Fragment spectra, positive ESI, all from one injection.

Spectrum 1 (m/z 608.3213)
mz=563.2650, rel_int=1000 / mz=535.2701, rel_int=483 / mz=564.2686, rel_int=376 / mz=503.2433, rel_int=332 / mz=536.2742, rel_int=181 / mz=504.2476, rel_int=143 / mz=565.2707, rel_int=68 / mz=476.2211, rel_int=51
Losses from the precursor: C2H7N to 563.2650. Candidate ion formulas, none certain: C35H46NO8+ (100% of fragment height). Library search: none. RT = 16.8 min

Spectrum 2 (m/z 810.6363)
mz=184.0729, rel_int=1000, assignment=C5H15NO4P+ / mz=810.6364, rel_int=181, assignment=C47H89NO7P+ (precursor) / mz=198.0885, rel_int=149, assignment=C6H17NO4P+ / mz=185.0751, rel_int=68
Best ion formula, uncertain: C47H89NO7P+. RT = 16.3 min

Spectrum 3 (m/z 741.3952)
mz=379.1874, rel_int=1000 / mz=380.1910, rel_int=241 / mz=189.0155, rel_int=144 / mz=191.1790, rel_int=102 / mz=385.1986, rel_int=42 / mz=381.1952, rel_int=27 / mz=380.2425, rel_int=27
No confident formula. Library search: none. RT = 11.3 min

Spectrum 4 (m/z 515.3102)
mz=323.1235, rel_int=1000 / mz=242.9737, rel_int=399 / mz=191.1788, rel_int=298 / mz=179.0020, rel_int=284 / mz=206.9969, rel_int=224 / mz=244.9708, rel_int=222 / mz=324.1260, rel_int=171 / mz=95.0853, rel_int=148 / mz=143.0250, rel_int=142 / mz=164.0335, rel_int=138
By mass alone: 95.0853 C7H11+. No confident formula. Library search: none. RT = 13.0 min

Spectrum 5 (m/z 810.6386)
mz=184.0733, rel_int=1000, assignment=C5H15NO4P+ / mz=810.6388, rel_int=169, assignment=C47H89NO7P+ (precursor) / mz=198.0889, rel_int=75, assignment=C6H17NO4P+ / mz=185.0770, rel_int=64
Best ion formula, uncertain: C47H89NO7P+. RT = 18.1 min

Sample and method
Sample origin: Spongia (sponge)
Preparation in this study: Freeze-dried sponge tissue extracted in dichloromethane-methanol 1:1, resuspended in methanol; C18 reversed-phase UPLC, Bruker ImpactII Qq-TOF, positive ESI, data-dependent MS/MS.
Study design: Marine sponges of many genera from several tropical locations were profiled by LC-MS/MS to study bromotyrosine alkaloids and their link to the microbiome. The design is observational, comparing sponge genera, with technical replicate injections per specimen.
Run details: method: C18 reversed phase, positive ESI, Bruker ImpactII Qq-TOF; setting: Solomon Islands; extract: dichloromethane-methanol (1:1); material: frozen sponge tissue
Data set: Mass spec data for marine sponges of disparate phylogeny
